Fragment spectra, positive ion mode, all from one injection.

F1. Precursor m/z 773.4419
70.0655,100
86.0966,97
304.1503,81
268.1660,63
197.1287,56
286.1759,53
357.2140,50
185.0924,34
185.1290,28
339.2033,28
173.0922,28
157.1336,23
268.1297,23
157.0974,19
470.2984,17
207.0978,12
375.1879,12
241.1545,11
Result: Tentative composition C34H61N8O12+. Elutes at 2.6 min.
Annotated peaks: 70.0655: C4H8N+; 86.0966: C5H12N+; 157.0974: C7H13N2O2+; 157.1336: C8H17N2O+; 173.0922: C7H13N2O3+; 185.0924: C8H13N2O3+; 185.1290: C9H17N2O2+; 197.1287: C10H17N2O2+; 207.0978: C7H15N2O5+; 241.1545: C12H21N2O3+; 268.1297: C12H18N3O4+; 268.1660: C13H22N3O3+; 286.1759: C13H24N3O4+; 304.1503: C12H22N3O6+

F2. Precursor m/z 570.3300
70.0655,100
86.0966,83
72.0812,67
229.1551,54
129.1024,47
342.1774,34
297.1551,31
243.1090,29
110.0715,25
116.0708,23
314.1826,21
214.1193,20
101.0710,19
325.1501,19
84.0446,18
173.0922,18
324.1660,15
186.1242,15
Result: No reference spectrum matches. No confident formula. Fragments with one fitting formula: 173.0922 C7H13N2O3+, 129.1024 C6H13N2O+, 116.0708 C5H10NO2+, 110.0715 C5H8N3+, 101.0710 C4H9N2O+, 86.0966 C5H12N+, 84.0446 C4H6NO+, 72.0812 C4H10N+, 70.0655 C4H8N+. Elutes at 2.6 min.

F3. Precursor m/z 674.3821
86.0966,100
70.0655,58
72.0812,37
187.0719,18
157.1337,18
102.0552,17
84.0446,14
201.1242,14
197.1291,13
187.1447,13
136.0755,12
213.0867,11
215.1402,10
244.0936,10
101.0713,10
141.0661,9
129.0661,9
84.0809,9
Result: Tentative composition C28H52N9O10+. This ion alone may not settle the call. Elutes at 2.6 min.
Annotated peaks: 70.0655: C4H8N+; 72.0812: C4H10N+; 84.0446: C4H6NO+; 84.0809: C5H10N+; 86.0966: C5H12N+; 101.0713: C4H9N2O+; 102.0552: C4H8NO2+; 129.0661: C5H9N2O2+; 136.0755: C8H10NO+; 141.0661: C6H9N2O2+; 157.1337: C8H17N2O+; 187.0719: C7H11N2O4+; 187.1447: C9H19N2O2+; 197.1291: C10H17N2O2+; 201.1242: C9H17N2O3+; 213.0867: C9H13N2O4+; 215.1402: C10H19N2O3+

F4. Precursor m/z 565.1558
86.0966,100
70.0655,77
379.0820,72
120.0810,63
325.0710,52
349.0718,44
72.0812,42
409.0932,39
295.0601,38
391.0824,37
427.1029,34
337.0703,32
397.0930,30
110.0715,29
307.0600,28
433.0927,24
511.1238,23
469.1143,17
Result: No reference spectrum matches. Formula candidates: C27H25N4O10+ 0.09. Neutral losses: 3 H2O to 511.1238. Fragments with one fitting formula: 120.0810 C8H10N+, 110.0715 C5H8N3+, 86.0966 C5H12N+, 72.0812 C4H10N+, 70.0655 C4H8N+. Elutes at 2.6 min.

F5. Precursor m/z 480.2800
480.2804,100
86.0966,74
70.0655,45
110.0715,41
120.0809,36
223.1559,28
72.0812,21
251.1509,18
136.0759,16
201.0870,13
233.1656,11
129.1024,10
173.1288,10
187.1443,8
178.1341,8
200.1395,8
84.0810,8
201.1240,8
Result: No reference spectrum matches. No confident formula. Fragments with one fitting formula: 173.1288 C8H17N2O2+, 136.0759 C8H10NO+, 129.1024 C6H13N2O+, 120.0809 C8H10N+, 110.0715 C5H8N3+, 86.0966 C5H12N+, 84.0810 C5H10N+, 72.0812 C4H10N+, 70.0655 C4H8N+. Elutes at 2.6 min.

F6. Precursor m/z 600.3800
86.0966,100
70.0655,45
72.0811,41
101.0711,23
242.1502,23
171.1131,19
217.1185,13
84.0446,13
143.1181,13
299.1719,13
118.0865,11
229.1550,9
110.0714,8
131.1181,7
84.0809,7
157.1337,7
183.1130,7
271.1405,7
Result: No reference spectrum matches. Formula candidates: C29H54N5O6S+ 0.21. Fragments with one fitting formula: 171.1131 C8H15N2O2+, 157.1337 C8H17N2O+, 143.1181 C7H15N2O+, 131.1181 C6H15N2O+, 118.0865 C5H12NO2+, 110.0714 C5H8N3+, 101.0711 C4H9N2O+, 86.0966 C5H12N+, 84.0809 C5H10N+, 84.0446 C4H6NO+, 72.0811 C4H10N+, 70.0655 C4H8N+. Elutes at 2.6 min.

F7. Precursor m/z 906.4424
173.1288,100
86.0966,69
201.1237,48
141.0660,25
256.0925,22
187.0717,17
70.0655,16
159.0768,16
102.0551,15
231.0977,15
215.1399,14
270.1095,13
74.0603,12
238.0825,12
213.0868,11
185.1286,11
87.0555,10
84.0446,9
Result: Ion C37H64N9O17+, likely [M+H]+ of C37H63N9O17; structure open. Elutes at 2.7 min.
Annotated peaks: 70.0655: C4H8N+; 74.0603: C3H8NO+; 84.0446: C4H6NO+; 86.0966: C5H12N+; 87.0555: C3H7N2O+; 102.0551: C4H8NO2+; 141.0660: C6H9N2O2+; 159.0768: C6H11N2O3+; 173.1288: C8H17N2O2+; 185.1286: C9H17N2O2+; 187.0717: C7H11N2O4+; 201.1237: C9H17N2O3+; 213.0868: C9H13N2O4+; 215.1399: C10H19N2O3+; 231.0977: C9H15N2O5+; 238.0825: C10H12N3O4+; 256.0925: C10H14N3O5+

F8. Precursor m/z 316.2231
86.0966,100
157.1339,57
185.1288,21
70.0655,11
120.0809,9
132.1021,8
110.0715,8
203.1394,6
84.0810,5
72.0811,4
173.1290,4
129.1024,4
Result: Tentatively Ala-Leu-Ile, CCC(C)C(NC(=O)C(CC(C)C)NC(=O)C(C)N)C(=O)O or a related isomer (C15H29N3O4, [M+H]+). Elutes at 2.7 min.
Annotated peaks: 70.0655: C4H8N+; 84.0810: C5H10N+; 86.0966: C5H12N+; 110.0715: C5H8N3+; 120.0809: C8H10N+; 132.1021: C6H14NO2+; 157.1339: C8H17N2O+; 185.1288: C9H17N2O2+; 203.1394: C9H19N2O3+

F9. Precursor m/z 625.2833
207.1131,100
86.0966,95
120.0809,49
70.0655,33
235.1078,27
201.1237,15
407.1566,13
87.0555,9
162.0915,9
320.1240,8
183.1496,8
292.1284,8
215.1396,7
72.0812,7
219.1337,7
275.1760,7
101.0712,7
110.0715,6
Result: Tentative composition C27H41N6O11+. Elutes at 2.7 min.
Annotated peaks: 70.0655: C4H8N+; 72.0812: C4H10N+; 86.0966: C5H12N+; 87.0555: C3H7N2O+; 101.0712: C4H9N2O+; 110.0715: C5H8N3+; 120.0809: C8H10N+; 162.0915: C10H12NO+; 183.1496: C10H19N2O+; 201.1237: C9H17N2O3+; 207.1131: C11H15N2O2+; 215.1396: C10H19N2O3+; 219.1337: C9H19N2O4+; 235.1078: C12H15N2O3+; 275.1760: C16H23N2O2+; 320.1240: C15H18N3O5+

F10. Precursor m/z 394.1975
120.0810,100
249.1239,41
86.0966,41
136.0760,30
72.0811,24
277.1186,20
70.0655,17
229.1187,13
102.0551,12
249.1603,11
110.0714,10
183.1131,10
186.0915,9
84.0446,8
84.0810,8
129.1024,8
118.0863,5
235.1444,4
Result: Tentatively Glu-Phe-Val, CC(C)C(NC(=O)C(Cc1ccccc1)NC(=O)C(N)CCC(=O)O)C(=O)O or a related isomer (C19H27N3O6, [M+H]+). Elutes at 2.7 min.
Chance of each structure for C19H27N3O6 [M+H]+: Phe-Glu-Val, CC(C)C(NC(=O)C(CCC(=O)O)NC(=O)C(N)Cc1ccccc1)C(=O)O, p=0.24; Glu-Phe-Val, CC(C)C(NC(=O)C(Cc1ccccc1)NC(=O)C(N)CCC(=O)O)C(=O)O, p=0.08; none of these, p=0.68
Annotated peaks: 70.0655: C4H8N+; 72.0811: C4H10N+; 84.0446: C4H6NO+; 84.0810: C5H10N+; 86.0966: C5H12N+; 102.0551: C4H8NO2+; 110.0714: C5H8N3+; 118.0863: C5H12NO2+; 120.0810: C8H10N+; 129.1024: C6H13N2O+; 136.0760: C8H10NO+; 183.1131: C9H15N2O2+; 186.0915: C12H12NO+; 229.1187: C10H17N2O4+; 235.1444: C13H19N2O2+; 249.1239: C13H17N2O3+; 249.1603: C14H21N2O2+; 277.1186: C14H17N2O4+

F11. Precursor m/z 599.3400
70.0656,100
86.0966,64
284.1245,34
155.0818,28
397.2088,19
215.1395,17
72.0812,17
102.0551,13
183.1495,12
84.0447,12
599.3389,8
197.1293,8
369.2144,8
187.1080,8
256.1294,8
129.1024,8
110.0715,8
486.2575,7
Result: Tentative composition C27H47N6O9+. Elutes at 2.7 min.
Annotated peaks: 70.0656: C4H8N+; 72.0812: C4H10N+; 84.0447: C4H6NO+; 86.0966: C5H12N+; 102.0551: C4H8NO2+; 110.0715: C5H8N3+; 129.1024: C6H13N2O+; 155.0818: C7H11N2O2+; 183.1495: C10H19N2O+; 187.1080: C8H15N2O3+; 197.1293: C10H17N2O2+; 215.1395: C10H19N2O3+; 256.1294: C11H18N3O4+; 284.1245: C12H18N3O5+; 369.2144: C17H29N4O5+; 397.2088: C18H29N4O6+; 486.2575: C21H36N5O8+; 599.3389: precursor

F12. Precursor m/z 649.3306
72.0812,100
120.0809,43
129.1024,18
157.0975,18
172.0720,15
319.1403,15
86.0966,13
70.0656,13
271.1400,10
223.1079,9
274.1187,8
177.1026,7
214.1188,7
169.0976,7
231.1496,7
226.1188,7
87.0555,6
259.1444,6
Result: Ion C29H45N8O9+, likely [M+H]+ of C29H44N8O9; structure open. Elutes at 2.7 min.
Annotated peaks: 70.0656: C4H8N+; 72.0812: C4H10N+; 86.0966: C5H12N+; 87.0555: C3H7N2O+; 120.0809: C8H10N+; 129.1024: C6H13N2O+; 157.0975: C7H13N2O2+; 169.0976: C8H13N2O2+; 172.0720: C6H10N3O3+; 177.1026: C10H13N2O+; 214.1188: C9H16N3O3+; 223.1079: C11H15N2O3+; 226.1188: C10H16N3O3+; 231.1496: C14H19N2O+; 259.1444: C15H19N2O2+; 274.1187: C14H16N3O3+

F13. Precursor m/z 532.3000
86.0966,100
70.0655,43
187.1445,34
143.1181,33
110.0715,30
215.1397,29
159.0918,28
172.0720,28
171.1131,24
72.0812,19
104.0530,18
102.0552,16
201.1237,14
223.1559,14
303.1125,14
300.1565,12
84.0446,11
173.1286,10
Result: Ion C23H42N5O9+, likely [M+H]+ of C23H41N5O9; structure open. This scan alone may not settle the call. Elutes at 2.7 min.
Annotated peaks: 70.0655: C4H8N+; 72.0812: C4H10N+; 84.0446: C4H6NO+; 86.0966: C5H12N+; 102.0552: C4H8NO2+; 110.0715: C5H8N3+; 143.1181: C7H15N2O+; 159.0918: C10H11N2+; 171.1131: C8H15N2O2+; 172.0720: C6H10N3O3+; 173.1286: C8H17N2O2+; 187.1445: C9H19N2O2+; 201.1237: C9H17N2O3+; 215.1397: C10H19N2O3+; 223.1559: C11H19N4O+; 300.1565: C13H22N3O5+

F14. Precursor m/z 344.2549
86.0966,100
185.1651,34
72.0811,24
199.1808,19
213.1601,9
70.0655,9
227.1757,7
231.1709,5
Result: Tentatively Val-Leu-Ile, CCC(C)C(NC(=O)C(CC(C)C)NC(=O)C(N)C(C)C)C(=O)O or a related isomer (C17H33N3O4, [M+H]+). Elutes at 2.7 min.
Annotated peaks: 70.0655: C4H8N+; 72.0811: C4H10N+; 86.0966: C5H12N+; 185.1651: C10H21N2O+; 199.1808: C11H23N2O+; 213.1601: C11H21N2O2+; 227.1757: C12H23N2O2+; 231.1709: C11H23N2O3+

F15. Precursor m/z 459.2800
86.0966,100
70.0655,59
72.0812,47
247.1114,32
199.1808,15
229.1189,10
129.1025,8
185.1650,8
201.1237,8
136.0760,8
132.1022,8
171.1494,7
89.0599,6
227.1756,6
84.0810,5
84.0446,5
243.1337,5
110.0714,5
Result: Tentative composition C21H39N4O7+. Elutes at 2.7 min.
Annotated peaks: 70.0655: C4H8N+; 72.0812: C4H10N+; 84.0446: C4H6NO+; 84.0810: C5H10N+; 86.0966: C5H12N+; 89.0599: C4H9O2+; 110.0714: C5H8N3+; 129.1025: C6H13N2O+; 132.1022: C6H14NO2+; 136.0760: C8H10NO+; 171.1494: C9H19N2O+; 185.1650: C10H21N2O+; 199.1808: C11H23N2O+; 201.1237: C9H17N2O3+; 227.1756: C12H23N2O2+; 229.1189: C10H17N2O4+; 243.1337: C11H19N2O4+; 247.1114: C18H15O+

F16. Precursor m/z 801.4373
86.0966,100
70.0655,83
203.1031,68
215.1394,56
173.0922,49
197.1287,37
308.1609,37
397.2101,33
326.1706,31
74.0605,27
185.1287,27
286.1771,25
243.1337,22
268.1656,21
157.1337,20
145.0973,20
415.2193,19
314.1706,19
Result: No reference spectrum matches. No confident formula. Fragments with one fitting formula: 173.0922 C7H13N2O3+, 157.1337 C8H17N2O+, 145.0973 C6H13N2O2+, 86.0966 C5H12N+, 74.0605 C3H8NO+, 70.0655 C4H8N+. Elutes at 2.7 min.

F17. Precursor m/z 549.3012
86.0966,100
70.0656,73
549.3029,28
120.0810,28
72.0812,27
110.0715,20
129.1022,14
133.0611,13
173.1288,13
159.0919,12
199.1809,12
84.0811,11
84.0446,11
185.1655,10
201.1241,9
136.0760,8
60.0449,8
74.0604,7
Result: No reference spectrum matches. No confident formula. Fragments with one fitting formula: 173.1288 C8H17N2O2+, 159.0919 C10H11N2+, 136.0760 C8H10NO+, 129.1022 C6H13N2O+, 120.0810 C8H10N+, 110.0715 C5H8N3+, 86.0966 C5H12N+, 84.0811 C5H10N+, 84.0446 C4H6NO+, 74.0604 C3H8NO+, 72.0812 C4H10N+, 70.0656 C4H8N+, 60.0449 C2H6NO+. Elutes at 2.7 min.

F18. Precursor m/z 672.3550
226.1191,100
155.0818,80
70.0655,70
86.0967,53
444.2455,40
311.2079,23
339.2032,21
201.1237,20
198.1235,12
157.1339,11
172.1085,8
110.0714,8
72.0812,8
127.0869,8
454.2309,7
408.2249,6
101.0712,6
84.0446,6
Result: Tentative composition C29H50N7O11+. Elutes at 2.7 min.
Annotated peaks: 70.0655: C4H8N+; 72.0812: C4H10N+; 84.0446: C4H6NO+; 86.0967: C5H12N+; 101.0712: C4H9N2O+; 110.0714: C5H8N3+; 127.0869: C6H11N2O+; 155.0818: C7H11N2O2+; 157.1339: C8H17N2O+; 172.1085: C7H14N3O2+; 198.1235: C9H16N3O2+; 201.1237: C9H17N2O3+; 226.1191: C10H16N3O3+

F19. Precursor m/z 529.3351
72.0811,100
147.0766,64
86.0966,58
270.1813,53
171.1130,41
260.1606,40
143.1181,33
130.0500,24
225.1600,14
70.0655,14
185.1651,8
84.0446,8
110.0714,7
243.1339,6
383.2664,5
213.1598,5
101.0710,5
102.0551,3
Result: Ion C24H45N6O7+, likely [M+H]+ of C24H44N6O7; structure open. Likely class: Carboxylic acids and derivatives. Elutes at 2.7 min.
Annotated peaks: 70.0655: C4H8N+; 72.0811: C4H10N+; 84.0446: C4H6NO+; 86.0966: C5H12N+; 101.0710: C4H9N2O+; 110.0714: C5H8N3+; 130.0500: C5H8NO3+; 143.1181: C7H15N2O+; 147.0766: C5H11N2O3+; 171.1130: C8H15N2O2+; 185.1651: C10H21N2O+; 213.1598: C11H21N2O2+; 225.1600: C12H21N2O2+; 243.1339: C11H19N2O4+; 260.1606: C11H22N3O4+; 270.1813: C13H24N3O3+; 383.2664: C19H35N4O4+

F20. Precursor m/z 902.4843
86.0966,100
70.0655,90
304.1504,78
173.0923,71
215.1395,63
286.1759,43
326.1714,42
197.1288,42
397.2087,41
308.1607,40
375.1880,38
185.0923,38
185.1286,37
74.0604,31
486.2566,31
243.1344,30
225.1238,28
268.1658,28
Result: Tentative composition C39H68N9O15+. Elutes at 2.8 min.
Annotated peaks: 70.0655: C4H8N+; 74.0604: C3H8NO+; 86.0966: C5H12N+; 173.0923: C7H13N2O3+; 185.0923: C8H13N2O3+; 185.1286: C9H17N2O2+; 197.1288: C10H17N2O2+; 215.1395: C10H19N2O3+; 225.1238: C11H17N2O3+; 243.1344: C11H19N2O4+; 268.1658: C13H22N3O3+; 286.1759: C13H24N3O4+; 304.1504: C12H22N3O6+; 308.1607: C15H22N3O4+; 326.1714: C15H24N3O5+

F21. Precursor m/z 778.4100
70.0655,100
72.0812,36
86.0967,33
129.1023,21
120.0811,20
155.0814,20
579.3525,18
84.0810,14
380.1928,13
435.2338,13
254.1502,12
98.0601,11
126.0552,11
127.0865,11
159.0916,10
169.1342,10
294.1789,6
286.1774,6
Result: Tentative composition C35H56N9O11+. This ion alone may not settle the call. Elutes at 2.8 min.
Annotated peaks: 70.0655: C4H8N+; 72.0812: C4H10N+; 84.0810: C5H10N+; 86.0967: C5H12N+; 98.0601: C5H8NO+; 120.0811: C8H10N+; 126.0552: C6H8NO2+; 127.0865: C6H11N2O+; 129.1023: C6H13N2O+; 155.0814: C7H11N2O2+; 159.0916: C10H11N2+; 169.1342: C9H17N2O+; 254.1502: C12H20N3O3+; 435.2338: C19H35N2O9+

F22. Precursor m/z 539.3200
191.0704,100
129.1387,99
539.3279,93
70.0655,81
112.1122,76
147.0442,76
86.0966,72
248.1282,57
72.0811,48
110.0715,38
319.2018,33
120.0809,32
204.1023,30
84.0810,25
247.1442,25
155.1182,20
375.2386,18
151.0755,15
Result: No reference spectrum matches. No confident formula. Fragments with one fitting formula: 155.1182 C8H15N2O+, 129.1387 C7H17N2+, 120.0809 C8H10N+, 112.1122 C7H14N+, 110.0715 C5H8N3+, 86.0966 C5H12N+, 84.0810 C5H10N+, 72.0811 C4H10N+, 70.0655 C4H8N+. Elutes at 2.8 min.

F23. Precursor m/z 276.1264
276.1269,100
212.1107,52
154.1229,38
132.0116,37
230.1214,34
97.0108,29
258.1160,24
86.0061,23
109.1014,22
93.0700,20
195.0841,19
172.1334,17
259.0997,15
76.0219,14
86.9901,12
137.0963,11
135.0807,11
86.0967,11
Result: Tentatively 2-(7-carboxyheptyl)-1,3-thiazolidine-4-carboxylic acid, O=C(O)CCCCCCCC1NC(C(=O)O)CS1 (C12H21NO4S, [M+H]+). Likely class: Carboxylic acids and derivatives. Elutes at 2.8 min.
Chance of each structure for C12H21NO4S [M+H]+: 2-(7-carboxyheptyl)-1,3-thiazolidine-4-carboxylic acid, O=C(O)CCCCCCCC1NC(C(=O)O)CS1, p=0.68; none of these, p=0.32
Annotated peaks: 76.0219: C2H6NS+; 86.0061: C3H4NS+; 86.0967: C5H12N+; 86.9901: C3H3OS+; 93.0700: C7H9+; 97.0108: C5H5S+; 109.1014: C8H13+; 132.0116: C4H6NO2S+; 135.0807: C9H11O+; 137.0963: C9H13O+; 154.1229: C9H16NO+; 172.1334: C9H18NO2+; 195.0841: C11H15OS+; 212.1107: C11H18NOS+; 230.1214: C11H20NO2S+; 258.1160: C12H20NO3S+; 259.0997: C12H19O4S+; 276.1269: precursor

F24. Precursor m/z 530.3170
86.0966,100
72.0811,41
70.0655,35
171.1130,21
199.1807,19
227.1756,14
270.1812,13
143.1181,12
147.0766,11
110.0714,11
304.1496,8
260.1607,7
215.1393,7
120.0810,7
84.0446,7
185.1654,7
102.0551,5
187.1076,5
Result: Ion C24H44N5O8+, likely [M+H]+ of C24H43N5O8; structure open. Likely class: Carboxylic acids and derivatives. This scan alone may not settle the call. Elutes at 2.8 min.
Annotated peaks: 70.0655: C4H8N+; 72.0811: C4H10N+; 84.0446: C4H6NO+; 86.0966: C5H12N+; 102.0551: C4H8NO2+; 110.0714: C5H8N3+; 120.0810: C8H10N+; 143.1181: C7H15N2O+; 147.0766: C5H11N2O3+; 171.1130: C8H15N2O2+; 185.1654: C10H21N2O+; 187.1076: C8H15N2O3+; 199.1807: C11H23N2O+; 215.1393: C10H19N2O3+; 227.1756: C12H23N2O2+; 260.1607: C11H22N3O4+; 270.1812: C13H24N3O3+

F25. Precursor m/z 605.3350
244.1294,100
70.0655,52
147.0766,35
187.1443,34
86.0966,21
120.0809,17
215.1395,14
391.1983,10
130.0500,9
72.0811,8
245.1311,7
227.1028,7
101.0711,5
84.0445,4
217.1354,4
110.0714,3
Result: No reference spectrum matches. No confident formula. Fragments with one fitting formula: 147.0766 C5H11N2O3+, 130.0500 C5H8NO3+, 120.0809 C8H10N+, 86.0966 C5H12N+, 72.0811 C4H10N+, 70.0655 C4H8N+. Elutes at 2.8 min.

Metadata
Organism or sample type: Mus musculus
MS platform: Q Exactive
Preparation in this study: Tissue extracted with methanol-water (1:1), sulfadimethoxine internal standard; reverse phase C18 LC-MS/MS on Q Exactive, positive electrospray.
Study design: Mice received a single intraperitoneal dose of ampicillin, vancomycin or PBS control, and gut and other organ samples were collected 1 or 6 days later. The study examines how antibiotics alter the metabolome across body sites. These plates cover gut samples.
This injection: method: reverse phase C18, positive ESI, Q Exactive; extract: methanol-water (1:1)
Dataset: ABX 3D Mouse Plates 1-16
Tags: 3DMouse
